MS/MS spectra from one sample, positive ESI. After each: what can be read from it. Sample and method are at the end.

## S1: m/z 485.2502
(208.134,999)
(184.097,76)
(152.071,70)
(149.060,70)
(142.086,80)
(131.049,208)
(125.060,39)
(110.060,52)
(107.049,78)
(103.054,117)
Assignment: Candidate ion formulas, none certain: C23H37N2O9+ 0.76. If C23H37N2O9+: peaks explained: 208.134 C12H18NO2+, 184.097 C9H14NO3+, 152.071 C8H10NO2+, 149.060 C9H9O2+, 142.086 C7H12NO2+, 131.049 C9H7O+, 110.060 C6H8NO+, 107.049 C7H7O+, 103.054 C8H7+. RT 2.4 min.

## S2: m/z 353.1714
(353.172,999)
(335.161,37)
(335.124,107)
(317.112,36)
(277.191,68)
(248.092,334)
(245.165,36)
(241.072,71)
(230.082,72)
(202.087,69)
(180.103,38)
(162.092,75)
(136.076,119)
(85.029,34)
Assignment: Neutral losses: H2O to 335.161. Fragments with one fitting formula: 136.076 C8H10NO+, 85.029 C4H5O2+. Often a marker: 136.076 (tyrosine immonium); isomers are possible. RT 2.5 min.

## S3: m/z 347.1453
(329.150,34)
(186.077,94) = C8H12NO4+
(170.093,34)
(168.066,218) = C8H10NO3+
(162.076,45) = C6H12NO4+
(144.066,177) = C6H10NO3+
(139.084,33)
(138.055,999) = C7H8NO2+
(126.055,124) = C6H8NO2+
(124.087,33)
(116.071,37)
(98.060,55) = C5H8NO+
(96.044,53) = C5H6NO+
(84.045,35)
Assignment: Tentatively (NAM)-A, CC(=O)NC1C(O)OC(CO)C(O)C1OC(C)C(=O)NC(C)C(=O)O (C14H24N2O9, [M+H-H2O]+). Class: Organooxygen compounds. RT 2.6 min.
Ranked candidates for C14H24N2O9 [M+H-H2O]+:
(NAM)-A, CC(=O)NC1C(O)OC(CO)C(O)C1OC(C)C(=O)NC(C)C(=O)O, p=0.51
other, p=0.49

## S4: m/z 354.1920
(354.191,140) = C18H28NO6+ precursor
(176.107,999) = C11H14NO+
(161.084,71)
(158.097,33)
(148.112,110) = C10H14N+
(131.086,33)
(101.060,81) = C5H9O2+
Assignment: Best ion formula, uncertain: C18H28NO6+. RT 2.6 min.

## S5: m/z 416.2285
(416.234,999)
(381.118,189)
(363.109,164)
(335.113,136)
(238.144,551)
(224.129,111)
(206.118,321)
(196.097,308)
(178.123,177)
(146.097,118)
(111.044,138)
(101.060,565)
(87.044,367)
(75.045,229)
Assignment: Candidate ion formulas, none certain: C20H34NO8+ 0.53. If C20H34NO8+: peaks explained: 238.144 C13H20NO3+, 224.129 C12H18NO3+, 206.118 C12H16NO2+, 196.097 C10H14NO3+, 178.123 C11H16NO+, 111.044 C6H7O2+, 101.060 C5H9O2+, 87.044 C4H7O2+, 75.045 C3H7O2+. RT 2.6 min.

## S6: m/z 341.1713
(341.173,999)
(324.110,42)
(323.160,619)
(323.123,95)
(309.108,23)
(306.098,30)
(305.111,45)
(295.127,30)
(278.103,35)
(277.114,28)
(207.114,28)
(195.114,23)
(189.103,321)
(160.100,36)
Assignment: Neutral losses: H2O to 323.160. Candidate ion formulas, none certain: C16H25N2O6+ 0.94. Top candidate: [M+H]+ of C16H24N2O6. If C16H25N2O6+: fragments: 323.160 C16H23N2O5+, 278.103 C14H16NO5+, 207.114 C11H15N2O2+, 189.103 C11H13N2O+. RT 2.7 min.

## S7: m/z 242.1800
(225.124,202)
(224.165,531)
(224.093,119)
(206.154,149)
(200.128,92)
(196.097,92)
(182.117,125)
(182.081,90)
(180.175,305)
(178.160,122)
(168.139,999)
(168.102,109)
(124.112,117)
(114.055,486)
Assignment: Not annotated. RT 2.7 min.

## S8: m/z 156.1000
(156.102,999) = C8H14NO2+ precursor
(139.076,44) = C8H11O2+
(138.091,108) = C8H12NO+
(128.107,36) = C7H14NO+
(124.076,562) = C7H10NO+
(114.055,50) = C5H8NO2+
(111.081,35) = C7H11O+
(110.060,32) = C6H8NO+
(98.060,38) = C5H8NO+
(97.065,120) = C6H9O+
(96.081,62) = C6H10N+
(96.044,35) = C5H6NO+
(81.070,30) = C6H9+
(79.055,26) = C6H7+
Assignment: C8H14NO2+; most likely C8H13NO2 as [M+H]+. No structure assigned. RT 2.7 min.

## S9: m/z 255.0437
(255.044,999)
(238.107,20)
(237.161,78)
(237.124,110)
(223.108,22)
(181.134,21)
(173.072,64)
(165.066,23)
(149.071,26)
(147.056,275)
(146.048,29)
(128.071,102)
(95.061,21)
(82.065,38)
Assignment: Fragments with one fitting formula: 128.071 C6H10NO2+, 95.061 C5H7N2+, 82.065 C5H8N+. RT 2.7 min.

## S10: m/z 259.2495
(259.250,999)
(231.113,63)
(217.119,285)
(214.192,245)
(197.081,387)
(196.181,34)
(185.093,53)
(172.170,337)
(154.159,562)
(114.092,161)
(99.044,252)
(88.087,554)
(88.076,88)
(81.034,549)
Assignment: Neutral losses: C2H7N to 214.192. Fragments with one fitting formula: 172.170 C10H22NO+, 154.159 C10H20N+, 114.092 C6H12NO+, 88.087 C3H10N3+, 88.076 C4H10NO+. Candidate ion formulas, none certain: C13H31N4O+ 0.16. RT 2.8 min.

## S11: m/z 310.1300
(310.129,999) = C15H20NO6+ precursor
(292.191,127)
(292.119,179) = C15H18NO5+
(274.109,56) = C15H16NO4+
(266.211,75)
(264.868,71)
(264.124,70) = C14H18NO4+
(246.112,55) = C14H16NO3+
(238.108,144) = C12H16NO4+
(232.096,54)
(184.134,89)
(124.112,497) = C8H14N+
(124.076,894) = C7H10NO+
(96.081,65) = C6H10N+
Assignment: Best ion formula, uncertain: C15H20NO6+. RT 2.9 min.

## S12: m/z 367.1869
(367.188,812) = C18H27N2O6+ precursor
(350.126,35)
(349.138,96)
(335.124,50)
(308.113,56) = C15H18NO6+
(303.129,35)
(276.087,79)
(262.109,35)
(248.092,999) = C13H14NO4+
(230.081,190)
(202.087,158) = C12H12NO2+
(159.081,46) = C11H11O+
(136.076,290) = C8H10NO+
(85.028,53) = C4H5O2+
Assignment: Best ion formula, uncertain: C18H27N2O6+. RT 3.0 min.

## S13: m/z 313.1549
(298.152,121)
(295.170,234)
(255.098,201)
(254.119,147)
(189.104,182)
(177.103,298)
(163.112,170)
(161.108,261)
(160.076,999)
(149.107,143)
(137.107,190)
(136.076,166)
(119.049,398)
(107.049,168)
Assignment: Fragments with one fitting formula: 163.112 C11H15O+, 161.108 C10H13N2+, 149.107 C9H13N2+, 137.107 C8H13N2+, 136.076 C8H10NO+, 107.049 C7H7O+. Often a marker: 136.076 (tyrosine immonium); isomers are possible. Candidate ion formulas, none certain: C18H21N2O3+ 0.21. RT 3.0 min.

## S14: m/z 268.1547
(268.156,999) = C14H22NO4+ precursor
(250.181,57)
(250.148,55)
(250.107,105)
(250.070,46)
(236.128,237) = C13H18NO3+
(218.118,50) = C13H16NO2+
(208.134,291) = C12H18NO2+
(192.138,79) = C12H18NO+
(190.122,69)
(180.139,120) = C11H18NO+
(169.074,66) = C8H11NO3+•
(165.066,95)
(116.107,45) = C6H14NO+
Assignment: Best ion formula, uncertain: C14H22NO4+. RT 3.0 min.

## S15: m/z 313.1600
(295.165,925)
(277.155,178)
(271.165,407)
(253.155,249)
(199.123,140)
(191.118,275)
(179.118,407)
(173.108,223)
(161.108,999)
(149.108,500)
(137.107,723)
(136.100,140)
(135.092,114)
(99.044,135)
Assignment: Fragments with one fitting formula: 161.108 C10H13N2+, 149.108 C9H13N2+, 137.107 C8H13N2+, 135.092 C8H11N2+, 99.044 C5H7O2+. RT 3.1 min.

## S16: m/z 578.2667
(447.350,101)
(221.102,246) = C9H17O6+
(207.087,594) = C8H15O6+
(175.060,113) = C7H11O5+
(171.065,122) = C8H11O4+
(161.081,579) = C7H13O4+
(143.071,999) = C7H11O3+
(127.039,135) = C6H7O3+
(125.060,741) = C7H9O2+
(111.044,302) = C6H7O2+
(97.065,109) = C6H9O+
(85.029,255) = C4H5O2+
(83.049,104) = C5H7O+
(75.044,207) = C3H7O2+
Assignment: Best ion formula, uncertain: C22H44NO16+. RT 3.2 min.

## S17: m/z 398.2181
(398.218,144) = C20H32NO7+ precursor
(381.115,142)
(363.149,116)
(363.105,158)
(221.066,142) = C8H13O7+
(206.118,966) = C12H16NO2+
(190.123,714) = C12H16NO+
(161.045,999) = C6H9O5+
(160.112,99) = C11H14N+
(158.097,180) = C11H12N+
(146.097,122) = C10H12N+
(111.044,90) = C6H7O2+
(101.060,684) = C5H9O2+
(75.045,93) = C3H7O2+
Assignment: Best ion formula, uncertain: C20H32NO7+. RT 3.2 min.

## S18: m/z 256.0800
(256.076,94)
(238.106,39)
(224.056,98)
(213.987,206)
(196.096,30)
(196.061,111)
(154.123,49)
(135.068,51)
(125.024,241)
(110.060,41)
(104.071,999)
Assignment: Fragments with one fitting formula: 125.024 C6H5O3+, 104.071 C4H10NO2+. RT 3.3 min.

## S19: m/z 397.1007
(379.150,42)
(365.074,999) = C15H17N4O3S2+
(337.078,83) = C14H17N4O2S2+
(320.053,503) = C14H14N3O2S2+
(294.037,513) = C12H12N3O2S2+
(185.968,98) = C6H4NO2S2+
(165.048,468) = C8H9N2S+
(156.012,38)
(139.033,148) = C6H7N2S+
(98.006,168) = C4H4NS+
Assignment: Best ion formula, uncertain: C16H21N4O4S2+. RT 3.3 min.

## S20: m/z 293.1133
(293.114,176) = C14H17N2O5+ precursor
(275.139,583)
(261.124,196)
(249.124,732) = C13H17N2O3+
(232.097,301) = C13H14NO3+
(231.114,75) = C13H15N2O2+
(214.087,83) = C13H12NO2+
(205.134,90) = C12H17N2O+
(204.126,63)
(203.118,999) = C12H15N2O+
(190.110,85)
(189.103,104) = C11H13N2O+
(188.108,66) = C12H14NO+
(138.092,92) = C8H12NO+
Assignment: Best ion formula, uncertain: C14H17N2O5+. Possibly formed in the source. RT 3.4 min.

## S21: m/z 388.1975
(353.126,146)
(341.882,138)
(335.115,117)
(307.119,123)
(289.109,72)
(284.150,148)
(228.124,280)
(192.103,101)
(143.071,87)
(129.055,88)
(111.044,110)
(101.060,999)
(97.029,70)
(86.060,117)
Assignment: Fragments with one fitting formula: 143.071 C7H11O3+, 129.055 C6H9O3+, 111.044 C6H7O2+, 101.060 C5H9O2+, 97.029 C5H5O2+, 86.060 C4H8NO+. Candidate ion formulas, none certain: C18H30NO8+ 0.36. RT 3.4 min.

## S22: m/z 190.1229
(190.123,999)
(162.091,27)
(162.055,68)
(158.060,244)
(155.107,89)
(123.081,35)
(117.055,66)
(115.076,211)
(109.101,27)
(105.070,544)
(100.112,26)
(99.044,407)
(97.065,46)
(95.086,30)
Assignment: Best ion formula, uncertain: C12H16NO+. RT 3.5 min.

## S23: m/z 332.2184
(332.223,276)
(315.195,133)
(297.097,112)
(255.171,999) = C13H23N2O3+
(251.091,76)
(219.077,91)
(213.160,748) = C11H21N2O2+
(196.134,803) = C11H18NO2+
(195.150,87) = C11H19N2O+
(178.123,116) = C11H16NO+
(170.154,430) = C10H20NO+
(152.144,274) = C10H18N+
(135.117,77) = C10H15+
(114.055,109) = C5H8NO2+
Assignment: C15H30N3O5+; most likely C15H29N3O5 as [M+H]+. No structure assigned. A better scan would help confirm this. RT 3.5 min.
Ranked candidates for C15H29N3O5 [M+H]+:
Thr-Val-Leu, CC(C)CC(NC(=O)C(NC(=O)C(N)C(C)O)C(C)C)C(=O)O, p=0.17
Thr-Val-Ile, CCC(C)C(NC(=O)C(NC(=O)C(N)C(C)O)C(C)C)C(=O)O, p=0.07
other, p=0.76

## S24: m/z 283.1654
(283.166,999) = C14H23N2O4+ precursor
(265.192,59)
(265.155,35) = C14H21N2O3+
(265.120,30)
(248.121,60)
(247.181,52)
(223.134,35) = C13H19O3+
(172.069,140)
(171.066,64) = C8H11O4+
(163.112,30) = C11H15O+
(161.097,26) = C11H13O+
(113.023,35) = C5H5O3+
(89.060,27)
(83.049,36) = C5H7O+
Assignment: Best ion formula, uncertain: C14H23N2O4+. This ion alone may not settle the call. RT 3.5 min.

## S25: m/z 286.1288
(286.130,102) = C13H20NO6+ precursor
(268.155,739)
(170.118,535) = C9H16NO2+
(153.091,341) = C9H13O2+
(152.107,343) = C9H14NO+
(135.081,164) = C9H11O+
(125.096,191) = C8H13O+
(124.112,292) = C8H14N+
(111.044,200) = C6H7O2+
(110.060,231) = C6H8NO+
(109.101,149) = C8H13+
(107.086,999) = C8H11+
(100.039,136) = C4H6NO2+
(96.045,109) = C5H6NO+
Assignment: Best ion formula, uncertain: C13H20NO6+. This spectrum alone may not be enough to confirm it. RT 3.6 min.
Ranked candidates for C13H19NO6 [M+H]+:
5-hydroxymethyl-2-furoylcarnitine, C[N+](C)(C)CC(CC(=O)[O-])OC(=O)c1ccc(CO)o1, p=0.28
C=C(C(=C)C(=O)OC(CC(=O)[O-])C[N+](C)(C)C)C(=O)O, p=0.03
other, p=0.69

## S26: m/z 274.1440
(274.146,144) = C16H20NO3+ precursor
(257.102,72)
(239.128,62)
(239.092,65)
(224.093,79)
(193.122,55) = C12H17O2+
(182.081,340) = C9H12NO3+
(154.086,82) = C8H12NO2+
(150.055,73) = C8H8NO2+
(137.060,202) = C8H9O2+
(136.076,999) = C8H10NO+
(122.060,94) = C7H8NO+
(107.049,575) = C7H7O+
(91.054,64) = C7H7+
Assignment: C16H20NO3+; most likely C16H19NO3 as [M+H]+. No structure assigned. RT 3.7 min.

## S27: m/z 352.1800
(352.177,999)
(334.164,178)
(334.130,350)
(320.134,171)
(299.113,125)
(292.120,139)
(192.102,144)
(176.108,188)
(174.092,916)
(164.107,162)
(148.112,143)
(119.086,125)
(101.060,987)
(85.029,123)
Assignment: Fragments with one fitting formula: 164.107 C10H14NO+, 148.112 C10H14N+, 119.086 C9H11+, 101.060 C5H9O2+, 85.029 C4H5O2+. RT 3.8 min.

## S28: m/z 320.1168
(320.116,352) = C13H22NO6S+ precursor
(302.139,42)
(288.164,34)
(252.160,81)
(216.160,146) = C11H22NO3+
(198.149,539) = C11H20NO2+
(180.139,274) = C11H18NO+
(160.043,999) = C6H10NO2S+
(156.048,40)
(138.092,42) = C8H12NO+
(124.076,34)
(114.037,119) = C5H8NS+
(99.044,52) = C5H7O2+
(88.039,55) = C3H6NO2+
Assignment: Best ion formula, uncertain: C13H22NO6S+. RT 3.9 min.

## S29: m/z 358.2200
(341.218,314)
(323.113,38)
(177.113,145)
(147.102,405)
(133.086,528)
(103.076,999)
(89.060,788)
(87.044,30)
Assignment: Fragments with one fitting formula: 147.102 C7H15O3+, 133.086 C6H13O3+, 103.076 C5H11O2+, 89.060 C4H9O2+. Often a marker: 133.086 (polyethylene glycol unit), 89.060 (polyethylene glycol unit); isomers are possible. RT 3.9 min.

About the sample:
Source given for the study: environmental samples
Mass spectrometer: Q Exactive
Extract: solid-phase extraction (PPL)
Material: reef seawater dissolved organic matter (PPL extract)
Setting: coral reef, Moorea
Data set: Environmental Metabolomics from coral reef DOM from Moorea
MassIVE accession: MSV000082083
